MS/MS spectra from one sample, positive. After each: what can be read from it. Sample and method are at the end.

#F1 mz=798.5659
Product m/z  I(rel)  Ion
132.138  97  C7H18NO+
184.073  413  C5H15NO4P+
643.288  205
719.282  120
719.572  158
725.293  62
749.406  50
752.441  322
780.556  999  C44H79NO8P+ (H2O lost)
798.563  863  precursor
Assignment: Tentatively the lipid PC 36:4;O (C44H80NO9P, [M+H]+). It comes off at 281 s.

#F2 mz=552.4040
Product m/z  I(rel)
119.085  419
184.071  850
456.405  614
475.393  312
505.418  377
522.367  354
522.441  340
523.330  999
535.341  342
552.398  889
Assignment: Best ion formula, uncertain: C28H59NO7P+. It comes off at 182 s.

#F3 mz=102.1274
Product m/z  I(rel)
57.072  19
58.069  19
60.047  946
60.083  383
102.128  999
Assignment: Best ion formula, uncertain: C6H16N+. It comes off at 308 s.

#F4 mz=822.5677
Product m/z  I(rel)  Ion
184.072  250  C5H15NO4P+
350.171  53  C15H29NO6P+
413.266  75
569.340  39
639.495  30
675.534  64
763.482  33
787.510  137
804.553  717  C46H79NO8P+ (H2O lost)
822.565  999  precursor
Assignment: Probably PC 38:6;O, C46H80NO9P, as [M+H]+. It comes off at 271 s.

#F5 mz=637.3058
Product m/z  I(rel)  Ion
337.025  53
393.087  59  C15H23O8P2+
469.119  36  C21H27O8P2+
525.182  186  C25H35O8P2+
581.244  599  C29H43O8P2+ (C4H8 lost)
583.387  13
599.466  31
637.306  999  precursor
Assignment: Best ion formula, uncertain: C33H51O8P2+. Another ion of the same compound would help confirm this. It comes off at 149 s.

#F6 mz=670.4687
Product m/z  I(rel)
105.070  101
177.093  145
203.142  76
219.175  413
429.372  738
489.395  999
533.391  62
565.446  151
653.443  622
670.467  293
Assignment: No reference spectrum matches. Candidate ion formulas, none certain: C35H69NNaO7S+ (97% of fragment height). Mass differences fit NH3 to 653.443. By mass alone: 105.070 C8H9+. It comes off at 339 s.

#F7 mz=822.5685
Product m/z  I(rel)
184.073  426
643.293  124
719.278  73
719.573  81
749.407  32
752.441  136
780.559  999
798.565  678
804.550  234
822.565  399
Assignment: Ion formula C46H81NO9P+; adduct and structure open. It comes off at 281 s.

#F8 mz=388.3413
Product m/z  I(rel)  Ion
57.072  115
71.087  72
111.043  112  C6H7O2+
129.054  754  C6H9O3+
147.064  491  C6H11O4+
177.115  70
241.174  99
241.188  145
259.187  358
371.315  999  C22H43O4+ (NH3 lost)
Assignment: Likely Di(2-ethylhexyl) adipate, CCCCC(CC)COC(=O)CCCCC(=O)OCC(CC)CCCC (C22H42O4, [M+NH4]+). Likely class: Fatty Acyls. It comes off at 207 s.
Possible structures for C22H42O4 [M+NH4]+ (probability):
Di(2-ethylhexyl) adipate, CCCCC(CC)COC(=O)CCCCC(=O)OCC(CC)CCCC: 0.82
Dioctyl adipate, CCCCCCCCOC(=O)CCCCC(=O)OCCCCCCCC: 0.07
something else: 0.11

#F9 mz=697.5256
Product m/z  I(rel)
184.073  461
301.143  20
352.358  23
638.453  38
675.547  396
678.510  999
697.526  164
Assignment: Probably SM 32:1;O2, C37H75N2O6P, as [M+Na]+. This scan alone may not settle the call. It comes off at 309 s.

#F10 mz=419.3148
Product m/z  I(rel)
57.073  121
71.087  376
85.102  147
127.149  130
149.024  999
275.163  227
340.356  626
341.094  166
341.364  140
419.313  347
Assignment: Best ion formula, uncertain: C26H43O4+. This scan alone may not settle the call. It comes off at 277 s.

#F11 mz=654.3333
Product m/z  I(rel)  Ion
337.024  66
393.086  87  C15H23O8P2+
469.119  63  C21H27O8P2+
525.180  235  C25H35O8P2+
581.243  746  C29H43O8P2+ (C4H11N lost)
637.305  999  C33H51O8P2+ (NH3 lost)
638.363  45
638.763  53
638.960  64
654.333  231  precursor
Assignment: Tentatively CC(C)(C)c1ccc(OP2(=O)OCC3(CO2)COP(=O)(Oc2ccc(C(C)(C)C)cc2C(C)(C)C)OC3)c(C(C)(C)C)c1 (C33H50O8P2, [M+NH4]+). It comes off at 149 s.
Possible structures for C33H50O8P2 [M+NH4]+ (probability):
CC(C)(C)c1ccc(OP2(=O)OCC3(CO2)COP(=O)(Oc2ccc(C(C)(C)C)cc2C(C)(C)C)OC3)c(C(C)(C)C)c1: 0.63
something else: 0.37

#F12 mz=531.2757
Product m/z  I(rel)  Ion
119.085  500  C9H11+
133.064  110  C9H9O+
307.116  50  C16H19O6+
377.091  113
397.202  85  C24H29O5+
411.177  66  C24H27O6+
433.154  67
489.219  115
508.376  239
531.274  999  precursor
Assignment: Best ion formula, uncertain: C33H39O6+. Another ion of the same compound would help confirm this. It comes off at 130 s.

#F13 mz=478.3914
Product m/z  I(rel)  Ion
88.112  458  C5H14N+
121.027  21
149.023  999  C8H5O3+
167.033  46  C8H7O4+
279.159  37
391.283  157  C24H39O4+ (C5H13N lost)
478.391  110  precursor
Assignment: Best ion formula, uncertain: C29H52NO4+. It comes off at 201 s.

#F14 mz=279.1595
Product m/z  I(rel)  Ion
121.028  79  C7H5O2+
149.023  999  C8H5O3+
205.085  172  C12H13O3+ (C4H10O lost)
279.160  104  precursor
Assignment: [M+H]+ of C16H22O4; a weak lead is Dibutyl phthalate, CCCCOC(=O)c1ccccc1C(=O)OCCCC or something close to it. Likely class: Benzene and substituted derivatives. It comes off at 181 s.
Possible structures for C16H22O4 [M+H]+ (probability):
Octyl hydrogen phthalate, CCCCCCCCOC(=O)c1ccccc1C(=O)O: 0.30
Dibutyl phthalate, CCCCOC(=O)c1ccccc1C(=O)OCCCC: 0.13
Diisobutyl phthalate, CC(C)COC(=O)c1ccccc1C(=O)OCC(C)C: 0.06
Butyl isobutyl phthalate, CCCCOC(=O)c1ccccc1C(=O)OCC(C)C: 0.03
something else: 0.48

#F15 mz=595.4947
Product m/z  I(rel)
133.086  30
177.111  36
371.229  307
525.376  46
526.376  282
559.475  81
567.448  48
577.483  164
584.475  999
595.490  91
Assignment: Best ion formula, uncertain: C36H67O6+. Another ion of the same compound would help confirm this. Some main peaks are unassigned, so the spectrum may be mixed. It comes off at 134 s.

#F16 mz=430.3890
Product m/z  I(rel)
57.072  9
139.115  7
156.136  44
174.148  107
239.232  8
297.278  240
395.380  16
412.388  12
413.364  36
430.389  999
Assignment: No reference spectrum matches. Candidate ion formulas, none certain: C25H52NO4+ (48% of fragment height). Assuming C25H52NO4+: fragment formulas: 413.364 C25H49O4+, 297.278 C19H37O2+, 174.148 C9H20NO2+. It comes off at 238 s.

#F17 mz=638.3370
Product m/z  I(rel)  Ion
223.051  78  C11H12O3P+
271.205  86  C19H27O+
279.114  102
335.177  140
453.122  163  C21H27O7P2+
509.185  492  C25H35O7P2+
565.248  465  C29H43O7P2+ (C4H11N lost)
621.310  999  C33H51O7P2+ (NH3 lost)
622.943  36
638.337  250  precursor
Assignment: Best ion formula, uncertain: C33H54NO7P2+. It comes off at 275 s.
Possible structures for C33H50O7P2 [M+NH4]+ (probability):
CC(C)(C)c1ccc(OP2OCC3(CO2)COP(=O)(Oc2ccc(C(C)(C)C)cc2C(C)(C)C)OC3)c(C(C)(C)C)c1: 0.39
something else: 0.61

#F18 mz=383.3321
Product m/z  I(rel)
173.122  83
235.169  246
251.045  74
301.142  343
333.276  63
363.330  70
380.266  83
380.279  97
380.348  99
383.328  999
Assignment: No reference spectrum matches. Formula: undetermined. It comes off at 205 s.

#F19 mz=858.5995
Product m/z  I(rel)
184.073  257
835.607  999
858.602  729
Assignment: Best ion formula, uncertain: C50H85NO8P+. Some main peaks are unassigned, so the spectrum may be mixed. It comes off at 377 s.

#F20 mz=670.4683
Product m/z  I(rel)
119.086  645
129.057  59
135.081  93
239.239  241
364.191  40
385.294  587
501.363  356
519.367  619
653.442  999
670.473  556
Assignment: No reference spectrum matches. Candidate ion formulas, none certain: C40H64NO7+ (80% of fragment height). Assuming C40H64NO7+: main product ions: 653.442 C40H61O7+, 519.367 C31H51O6+, 385.294 C22H41O5+, 364.191 C23H26NO3+, 135.081 C9H11O+, 119.086 C9H11+. Mass differences fit NH3 to 653.442. It comes off at 303 s.

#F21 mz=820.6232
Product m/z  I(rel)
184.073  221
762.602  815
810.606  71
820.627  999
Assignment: Ion formula C48H87NO7P+; adduct and structure open. This scan alone may not settle the call. It comes off at 422 s.

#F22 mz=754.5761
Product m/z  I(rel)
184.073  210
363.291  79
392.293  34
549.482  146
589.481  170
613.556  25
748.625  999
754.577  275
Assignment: Best ion formula, uncertain: C43H81NO7P+. Some main peaks are unassigned, so the spectrum may be mixed. It comes off at 448 s.

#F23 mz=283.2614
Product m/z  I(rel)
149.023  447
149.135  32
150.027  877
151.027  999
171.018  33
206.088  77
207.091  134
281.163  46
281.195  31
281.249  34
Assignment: Best ion formula, uncertain: C18H35O2+. May be an in-source fragment. Some main peaks are unassigned, so the spectrum may be mixed. It comes off at 184 s.

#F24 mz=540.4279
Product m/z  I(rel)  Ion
191.106  300  C12H15O2+
253.109  263
271.116  182  C13H19O6+
368.290  711
449.341  586
451.380  999
471.258  659
471.348  193
523.402  442  C31H55O6+ (NH3 lost)
540.428  619  precursor
Assignment: Best ion formula, uncertain: C31H58NO6+. Another ion of the same compound would help confirm this. It comes off at 193 s.

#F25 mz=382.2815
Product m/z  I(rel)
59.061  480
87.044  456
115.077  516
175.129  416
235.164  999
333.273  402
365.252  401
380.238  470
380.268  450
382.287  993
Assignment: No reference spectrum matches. Formula: undetermined. Mass differences fit NH3 to 365.252. By mass alone: 87.044 C4H7O2+, 59.061 C2H7N2+. It comes off at 205 s.

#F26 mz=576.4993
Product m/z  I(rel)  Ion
279.232  509  C18H31O2+
327.203  93
358.368  104  C22H48NO2+
421.364  108
495.373  104
512.339  250
512.407  383
541.462  187  C36H61O3+ (H2O + NH3 lost)
559.471  999  C36H63O4+ (NH3 lost)
576.497  878  precursor
Assignment: C36H66NO4+; most likely C36H62O4 as [M+NH4]+. No structure assigned. This scan alone may not settle the call. It comes off at 229 s.

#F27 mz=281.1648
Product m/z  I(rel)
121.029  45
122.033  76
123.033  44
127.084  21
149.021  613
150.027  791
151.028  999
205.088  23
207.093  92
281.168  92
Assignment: Best ion formula, uncertain: C16H23O4+. The selected precursor is its M+2 isotope peak. It comes off at 183 s.

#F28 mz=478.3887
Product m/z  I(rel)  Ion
88.113  999  C5H14N+
149.023  231  C8H5O3+
279.161  43  C16H23O4+
367.281  44
391.282  178  C24H39O4+ (C5H13N lost)
395.267  61
412.297  64
449.389  52
466.414  79
478.389  211  precursor
Assignment: Best ion formula, uncertain: C29H52NO4+. It comes off at 185 s.

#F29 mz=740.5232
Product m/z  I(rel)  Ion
184.073  296  C5H15NO4P+
599.504  999  C39H67O4+
707.596  62
717.591  740
Assignment: Best ion formula, uncertain: C41H75NO8P+. Likely class: Glycerophospholipids. It comes off at 360 s.

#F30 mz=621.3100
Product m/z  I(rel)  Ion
223.052  58  C11H12O3P+
279.116  61
431.388  94
445.367  226  C29H49O3+
453.123  58  C21H27O7P2+
509.185  182  C25H35O7P2+
512.472  337
565.247  228  C29H43O7P2+ (C4H8 lost)
610.467  57
621.312  999  precursor
Assignment: Best ion formula, uncertain: C33H51O7P2+. This scan alone may not settle the call. It comes off at 297 s.
Possible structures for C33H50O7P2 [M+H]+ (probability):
CC(C)(C)c1ccc(OP2OCC3(CO2)COP(=O)(Oc2ccc(C(C)(C)C)cc2C(C)(C)C)OC3)c(C(C)(C)C)c1: 0.22
something else: 0.78

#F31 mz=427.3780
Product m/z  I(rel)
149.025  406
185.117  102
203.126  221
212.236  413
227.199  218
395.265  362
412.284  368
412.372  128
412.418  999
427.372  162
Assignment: Best ion formula, uncertain: C26H51O4+. This scan alone may not settle the call. Some main peaks are unassigned, so the spectrum may be mixed. It comes off at 337 s.

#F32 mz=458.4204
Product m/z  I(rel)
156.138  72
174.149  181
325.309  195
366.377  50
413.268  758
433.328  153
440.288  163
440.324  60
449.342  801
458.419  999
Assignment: Best ion formula, uncertain: C27H56NO4+. Some main peaks are unassigned, so the spectrum may be mixed. It comes off at 302 s.

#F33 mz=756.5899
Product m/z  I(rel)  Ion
184.073  310  C5H15NO4P+
292.299  15
361.275  233  C23H37O3+
387.290  38  C25H39O3+
390.277  139
609.525  103
615.537  15
732.535  15
750.546  626
756.592  999  precursor
Assignment: Best ion formula, uncertain: C43H83NO7P+. It comes off at 403 s.

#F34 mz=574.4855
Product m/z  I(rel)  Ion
149.022  505
205.085  385  C12H13O3+
277.216  62  C18H29O2+
279.159  999  C16H23O4+
279.232  67  C18H31O2+
539.447  107  C36H59O3+ (H2O + NH3 lost)
553.261  55
553.423  243
557.457  521  C36H61O4+ (NH3 lost)
574.479  481  precursor
Assignment: Best ion formula, uncertain: C36H64NO4+. It comes off at 232 s.

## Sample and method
Run type: pooled QC
Method: QTOF positive mode
Project: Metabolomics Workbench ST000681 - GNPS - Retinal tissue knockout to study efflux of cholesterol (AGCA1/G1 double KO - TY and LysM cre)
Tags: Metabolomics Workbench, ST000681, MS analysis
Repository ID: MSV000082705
